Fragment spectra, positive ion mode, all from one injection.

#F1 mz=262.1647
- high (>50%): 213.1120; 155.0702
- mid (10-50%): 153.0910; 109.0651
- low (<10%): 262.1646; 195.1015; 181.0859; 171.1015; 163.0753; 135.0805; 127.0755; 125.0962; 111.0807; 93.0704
Ion C12H24NO5+, likely [M+NH4]+ of C12H20O5; structure open. (p = 0.99). Retention time: 373 s.
Fragment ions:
  m/z 93.0704 C7H9+
  m/z 109.0651 C7H9O+
  m/z 111.0807 C7H11O+
  m/z 127.0755 C7H11O2+
  m/z 153.0910 C9H13O2+
  m/z 163.0753 C10H11O2+ loss of C2H13NO3
  m/z 171.1015 C9H15O3+ loss of C3H9NO2
  m/z 195.1015 C11H15O3+ loss of CH9NO2
  m/z 213.1120 C11H17O4+ loss of CH7NO
  m/z 262.1646 precursor

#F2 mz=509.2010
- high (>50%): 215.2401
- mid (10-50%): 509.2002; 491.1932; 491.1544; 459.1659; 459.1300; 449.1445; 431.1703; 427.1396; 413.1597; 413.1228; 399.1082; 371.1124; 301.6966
No formula scored well. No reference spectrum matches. Retention time: 374 s.

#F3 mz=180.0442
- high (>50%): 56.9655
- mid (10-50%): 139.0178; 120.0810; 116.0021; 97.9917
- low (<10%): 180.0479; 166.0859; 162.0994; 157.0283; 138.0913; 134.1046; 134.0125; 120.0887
Likely calcium adduct ion: CaC6H10N3O+. (p = 0.90). Retention time: 375 s.

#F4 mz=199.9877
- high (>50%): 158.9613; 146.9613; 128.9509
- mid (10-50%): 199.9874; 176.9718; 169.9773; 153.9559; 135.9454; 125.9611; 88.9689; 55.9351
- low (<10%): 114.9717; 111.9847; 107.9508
Likely inorganic or metal-containing ion. (p = 0.80). Retention time: 378 s.

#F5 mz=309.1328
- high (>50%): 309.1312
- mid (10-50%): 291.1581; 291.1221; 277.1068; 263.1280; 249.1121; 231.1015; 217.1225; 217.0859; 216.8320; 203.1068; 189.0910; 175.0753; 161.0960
Neutral losses: H2O to 291.1221, CH4O to 277.1068, CH2O2 to 263.1280, C2H4O2 to 249.1121. By mass alone: 161.0960 C11H13O+. No formula scored well. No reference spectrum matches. Retention time: 381 s.

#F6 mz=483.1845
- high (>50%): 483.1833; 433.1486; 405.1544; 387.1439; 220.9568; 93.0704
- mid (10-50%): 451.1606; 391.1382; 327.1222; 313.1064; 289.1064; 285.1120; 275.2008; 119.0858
Ion formula probably C23H31O11+. This ion alone may not settle the call. (p = 0.64). Retention time: 383 s.
Fragment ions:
  m/z 93.0704 C7H9+
  m/z 119.0858 C9H11+
  m/z 275.2008 C18H27O2+
  m/z 285.1120 C17H17O4+
  m/z 387.1439 C21H23O7+ loss of C2H8O4
  m/z 405.1544 C21H25O8+ loss of C2H6O3
  m/z 451.1606 C22H27O10+ loss of CH4O
  m/z 483.1833 precursor

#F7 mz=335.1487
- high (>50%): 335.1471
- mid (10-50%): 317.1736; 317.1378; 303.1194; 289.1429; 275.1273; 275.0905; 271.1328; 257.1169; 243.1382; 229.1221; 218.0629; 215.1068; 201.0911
Neutral losses: H2O to 317.1378, CH2O2 to 289.1429, C2H4O2 to 275.1273, CH2O2 + H2O to 271.1328. No formula scored well. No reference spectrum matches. Retention time: 386 s.

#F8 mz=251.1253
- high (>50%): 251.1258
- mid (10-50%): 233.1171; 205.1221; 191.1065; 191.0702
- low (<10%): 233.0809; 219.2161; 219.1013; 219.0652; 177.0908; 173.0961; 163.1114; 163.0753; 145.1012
Ion C12H20NaO4+, likely [M+Na]+ of C12H20O4; structure open. (p = 0.85). Retention time: 386 s.
Fragment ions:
  m/z 145.1012 C11H13+
  m/z 163.0753 C10H11O2+ loss of C2H9NaO2
  m/z 163.1114 C11H15O+ loss of CH5NaO3
  m/z 173.0961 C12H13O+ loss of H7NaO3
  m/z 177.0908 C11H13O2+ loss of CH7NaO2
  m/z 191.1065 C12H15O2+ loss of H5NaO2
  m/z 251.1258 precursor

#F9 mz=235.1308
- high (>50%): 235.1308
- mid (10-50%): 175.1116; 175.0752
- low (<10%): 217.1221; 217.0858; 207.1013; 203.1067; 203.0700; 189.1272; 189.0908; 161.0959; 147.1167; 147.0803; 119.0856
Ion formula probably C12H20NaO3+. A better scan would help confirm this. (p = 0.84). Retention time: 389 s.
Fragment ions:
  m/z 119.0856 C9H11+
  m/z 147.0803 C10H11O+ loss of C2H9NaO2
  m/z 147.1167 C11H15+ loss of CH5NaO3
  m/z 161.0959 C11H13O+ loss of CH7NaO2
  m/z 175.1116 C12H15O+ loss of H5NaO2
  m/z 235.1308 precursor

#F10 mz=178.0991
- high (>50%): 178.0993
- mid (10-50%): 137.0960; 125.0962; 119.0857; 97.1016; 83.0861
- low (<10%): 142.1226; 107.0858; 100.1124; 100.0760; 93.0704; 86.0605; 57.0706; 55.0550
Ion C8H17ClNO+, likely [M+H]+ of C8H16ClNO; structure open. (p = 0.85). Retention time: 390 s.
Chance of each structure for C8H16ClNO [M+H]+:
  8-chlorooctanamide, NC(=O)CCCCCCCCl (0.34)
  3-chlorooctanamide, CCCCCC(Cl)CC(N)=O (0.06)
  something else (0.60)
Fragment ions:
  m/z 55.0550 C4H7+
  m/z 57.0706 C4H9+
  m/z 83.0861 C6H11+ loss of C2H6ClNO
  m/z 86.0605 C4H8NO+ loss of C4H9Cl
  m/z 93.0704 C7H9+ loss of CH8ClNO
  m/z 97.1016 C7H13+ loss of CH4ClNO
  m/z 100.0760 C5H10NO+ loss of C3H7Cl
  m/z 100.1124 C6H14N+ loss of C2H3ClO
  m/z 142.1226 C8H16NO+ loss of HCl
  m/z 178.0993 precursor

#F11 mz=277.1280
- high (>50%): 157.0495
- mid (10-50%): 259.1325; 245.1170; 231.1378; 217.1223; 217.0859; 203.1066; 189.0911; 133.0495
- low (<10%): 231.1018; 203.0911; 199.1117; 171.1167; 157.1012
Tentatively Triethyl citrate, CCOC(=O)CC(O)(CC(=O)OCC)C(=O)OCC (C12H20O7, [M+H]+). (p = 0.58). Retention time: 392 s.
Chance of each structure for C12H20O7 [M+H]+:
  Triethyl citrate, CCOC(=O)CC(O)(CC(=O)OCC)C(=O)OCC (0.58)
  diethyl 3-hydroxy-3-(2-methoxyacetyl)pentanedioate, CCOC(=O)CC(O)(CC(=O)OCC)C(=O)COC (0.03)
  something else (0.39)
Fragment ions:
  m/z 133.0495 C5H9O4+
  m/z 157.0495 C7H9O4+
  m/z 203.0911 C9H15O5+ loss of C3H6O2

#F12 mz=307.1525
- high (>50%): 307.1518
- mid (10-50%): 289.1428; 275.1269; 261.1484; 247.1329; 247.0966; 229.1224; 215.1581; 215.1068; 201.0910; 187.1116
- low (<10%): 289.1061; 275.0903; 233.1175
Neutral losses: H2O to 289.1428, CH4O to 275.1269, CH2O2 to 261.1484, C2H4O2 to 247.1329. No formula scored well. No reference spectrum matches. Retention time: 393 s.

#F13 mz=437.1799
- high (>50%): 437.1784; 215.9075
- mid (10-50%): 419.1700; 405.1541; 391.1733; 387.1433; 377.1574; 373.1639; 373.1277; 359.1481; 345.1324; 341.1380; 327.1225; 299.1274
Neutral losses: H2O to 419.1700, CH4O to 405.1541, CH2O2 + H2O to 373.1639. No formula scored well. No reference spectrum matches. Retention time: 394 s.

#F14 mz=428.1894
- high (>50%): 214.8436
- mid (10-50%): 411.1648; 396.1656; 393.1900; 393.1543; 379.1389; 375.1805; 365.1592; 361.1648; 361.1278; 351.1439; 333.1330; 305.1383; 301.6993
Neutral losses: NH3 to 411.1648, H2O + NH3 to 393.1543. No formula scored well. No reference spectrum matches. Retention time: 397 s.

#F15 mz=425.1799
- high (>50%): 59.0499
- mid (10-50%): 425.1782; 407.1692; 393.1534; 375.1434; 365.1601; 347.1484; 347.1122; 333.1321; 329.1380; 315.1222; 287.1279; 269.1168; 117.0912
Ion C21H29O9+, likely [M+H]+ of C21H28O9; structure open. (p = 0.85). Retention time: 397 s.
Fragment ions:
  m/z 59.0499 C3H7O+
  m/z 117.0912 C6H13O2+
  m/z 287.1279 C17H19O4+
  m/z 329.1380 C19H21O5+ loss of C2H8O4
  m/z 347.1122 C18H19O7+ loss of C3H10O2
  m/z 365.1601 C19H25O7+ loss of C2H4O2
  m/z 375.1434 C20H23O7+ loss of CH6O2
  m/z 425.1782 precursor

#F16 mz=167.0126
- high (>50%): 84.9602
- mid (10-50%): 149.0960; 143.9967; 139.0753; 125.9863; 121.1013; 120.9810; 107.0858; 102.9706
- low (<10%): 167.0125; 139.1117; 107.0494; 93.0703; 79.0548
Likely inorganic or metal-containing ion. A better scan would help confirm this. (p = 0.78). Retention time: 399 s.

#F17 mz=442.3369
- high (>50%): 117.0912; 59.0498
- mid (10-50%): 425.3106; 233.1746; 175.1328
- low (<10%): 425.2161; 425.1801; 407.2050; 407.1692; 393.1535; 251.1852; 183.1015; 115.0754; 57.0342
[M+NH4]+ of C21H44O8, probably PPG (7), CC(O)COC(C)COC(C)COC(C)COC(C)COC(C)COC(C)CO. (p = 0.82). Retention time: 400 s.
Chance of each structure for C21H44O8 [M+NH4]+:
  PPG (7), CC(O)COC(C)COC(C)COC(C)COC(C)COC(C)COC(C)CO (0.82)
  CC(O)COCC(C)OCC(C)OCC(C)OCC(C)OCC(C)OCC(C)O (0.03)
  something else (0.15)
Fragment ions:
  m/z 57.0342 C3H5O+
  m/z 59.0498 C3H7O+
  m/z 115.0754 C6H11O2+
  m/z 117.0912 C6H13O2+
  m/z 175.1328 C9H19O3+
  m/z 183.1015 C10H15O3+
  m/z 233.1746 C12H25O4+
  m/z 251.1852 C12H27O5+
  m/z 425.3106 C21H45O8+ loss of NH3

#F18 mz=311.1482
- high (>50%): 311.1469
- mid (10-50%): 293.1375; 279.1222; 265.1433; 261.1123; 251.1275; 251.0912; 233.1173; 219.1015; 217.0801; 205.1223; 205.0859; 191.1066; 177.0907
Neutral losses: H2O to 293.1375, CH4O to 279.1222, CH2O2 to 265.1433, C2H4O2 to 251.1275. No formula scored well. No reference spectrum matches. Retention time: 400 s.

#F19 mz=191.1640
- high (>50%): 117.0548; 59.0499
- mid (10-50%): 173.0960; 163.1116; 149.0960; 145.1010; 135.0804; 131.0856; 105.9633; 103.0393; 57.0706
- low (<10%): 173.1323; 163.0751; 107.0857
Ion C10H23O3+, likely [M+H]+ of C10H22O3; structure open. Retention time: 401 s.

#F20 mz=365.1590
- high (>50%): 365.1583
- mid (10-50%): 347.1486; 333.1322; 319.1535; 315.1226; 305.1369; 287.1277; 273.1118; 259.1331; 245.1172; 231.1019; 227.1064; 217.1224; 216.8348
Ion C19H25O7+, likely [M+H]+ of C19H24O7; structure open. (p = 0.86). Retention time: 402 s.
Fragment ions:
  m/z 217.1224 C14H17O2+
  m/z 227.1064 C15H15O2+
  m/z 231.1019 C14H15O3+
  m/z 245.1172 C15H17O3+
  m/z 259.1331 C16H19O3+
  m/z 273.1118 C16H17O4+ loss of C3H8O3
  m/z 287.1277 C17H19O4+ loss of C2H6O3
  m/z 315.1226 C18H19O5+ loss of CH6O2
  m/z 347.1486 C19H23O6+ loss of H2O
  m/z 365.1583 precursor

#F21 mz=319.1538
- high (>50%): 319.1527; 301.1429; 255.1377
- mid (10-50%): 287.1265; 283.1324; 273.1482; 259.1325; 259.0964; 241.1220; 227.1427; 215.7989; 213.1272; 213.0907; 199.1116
Ion formula C18H23O5+; adduct and structure open. (p = 1.00). Retention time: 403 s.
Fragment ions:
  m/z 199.1116 C14H15O+
  m/z 213.0907 C14H13O2+
  m/z 213.1272 C15H17O+
  m/z 227.1427 C16H19O+ loss of C2H4O4
  m/z 241.1220 C16H17O2+ loss of C2H6O3
  m/z 255.1377 C17H19O2+ loss of CH2O2 + H2O
  m/z 259.0964 C15H15O4+ loss of C3H8O
  m/z 259.1325 C16H19O3+ loss of C2H4O2
  m/z 273.1482 C17H21O3+ loss of CH2O2
  m/z 283.1324 C18H19O3+ loss of 2 H2O
  m/z 319.1527 precursor

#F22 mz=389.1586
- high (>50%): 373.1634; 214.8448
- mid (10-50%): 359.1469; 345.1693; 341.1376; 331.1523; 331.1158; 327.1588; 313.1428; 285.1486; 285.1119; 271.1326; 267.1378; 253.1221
Neutral losses: CO2 to 345.1693. No formula scored well. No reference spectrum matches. Retention time: 404 s.

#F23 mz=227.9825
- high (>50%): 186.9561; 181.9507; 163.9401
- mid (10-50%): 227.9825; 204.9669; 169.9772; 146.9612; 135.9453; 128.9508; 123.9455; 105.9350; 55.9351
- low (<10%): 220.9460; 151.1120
Likely inorganic or metal-containing ion. (p = 0.80). Retention time: 408 s.

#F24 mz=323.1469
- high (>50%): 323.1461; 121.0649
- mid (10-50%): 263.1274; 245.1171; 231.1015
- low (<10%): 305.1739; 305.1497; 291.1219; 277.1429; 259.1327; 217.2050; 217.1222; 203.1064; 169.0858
Ion formula probably C15H24NaO6+. This ion alone may not settle the call. (p = 0.67). Retention time: 409 s.
Fragment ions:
  m/z 121.0649 C8H9O+
  m/z 169.0858 C9H13O3+
  m/z 203.1064 C13H15O2+
  m/z 217.1222 C14H17O2+
  m/z 231.1015 C14H15O3+ loss of CH9NaO3
  m/z 245.1171 C15H17O3+ loss of H7NaO3
  m/z 263.1274 C15H19O4+ loss of H5NaO2
  m/z 323.1461 precursor

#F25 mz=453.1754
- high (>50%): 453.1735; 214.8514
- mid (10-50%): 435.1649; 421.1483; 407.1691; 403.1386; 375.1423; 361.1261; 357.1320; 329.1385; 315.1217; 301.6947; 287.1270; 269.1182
Neutral losses: H2O to 435.1649. No formula scored well. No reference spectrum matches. Retention time: 411 s.

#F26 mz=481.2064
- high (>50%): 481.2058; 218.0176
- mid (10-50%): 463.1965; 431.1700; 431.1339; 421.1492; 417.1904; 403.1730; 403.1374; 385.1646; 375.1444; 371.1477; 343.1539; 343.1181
Ion C24H33O10+, likely [M+H]+ of C24H32O10; structure open. (p = 0.80). Retention time: 411 s.
Fragment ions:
  m/z 343.1539 C20H23O5+
  m/z 375.1444 C20H23O7+
  m/z 385.1646 C22H25O6+ loss of C2H8O4
  m/z 417.1904 C23H29O7+ loss of CH2O2 + H2O
  m/z 421.1492 C21H25O9+ loss of C3H8O
  m/z 431.1700 C23H27O8+ loss of CH6O2
  m/z 463.1965 C24H31O9+ loss of H2O
  m/z 481.2058 precursor

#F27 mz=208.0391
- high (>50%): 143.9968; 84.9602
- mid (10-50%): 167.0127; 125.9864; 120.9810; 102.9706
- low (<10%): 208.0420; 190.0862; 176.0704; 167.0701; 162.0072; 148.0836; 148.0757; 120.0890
Likely calcium adduct ion: CaC7H10N3O2+. A better scan would help confirm this. (p = 0.79). Retention time: 411 s.

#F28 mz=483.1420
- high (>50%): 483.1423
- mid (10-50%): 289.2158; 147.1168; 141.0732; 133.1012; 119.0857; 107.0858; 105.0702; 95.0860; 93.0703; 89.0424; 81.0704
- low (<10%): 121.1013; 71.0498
By mass alone: 147.1168 C11H15+, 133.1012 C10H13+, 121.1013 C9H13+, 119.0857 C9H11+, 107.0858 C8H11+, 105.0702 C8H9+, 95.0860 C7H11+, 93.0703 C7H9+, 81.0704 C6H9+. No formula scored well. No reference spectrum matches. Retention time: 412 s.

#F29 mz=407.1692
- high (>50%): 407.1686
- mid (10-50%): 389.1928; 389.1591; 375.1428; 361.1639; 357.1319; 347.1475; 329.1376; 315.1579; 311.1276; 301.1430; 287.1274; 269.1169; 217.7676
Ion C21H27O8+, likely [M+H]+ of C21H26O8; structure open. (p = 0.81). Retention time: 412 s.
Fragment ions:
  m/z 269.1169 C17H17O3+
  m/z 287.1274 C17H19O4+
  m/z 301.1430 C18H21O4+
  m/z 311.1276 C19H19O4+ loss of C2H8O4
  m/z 389.1591 C21H25O7+ loss of H2O
  m/z 407.1686 precursor

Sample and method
Source given for the study: Synechococcus and Environmental
Mass spectrometer: Q-Exactive HF
Preparation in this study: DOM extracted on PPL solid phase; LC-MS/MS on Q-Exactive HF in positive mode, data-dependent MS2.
Method: Q-Exactive HF, positive mode, MS2
Dataset: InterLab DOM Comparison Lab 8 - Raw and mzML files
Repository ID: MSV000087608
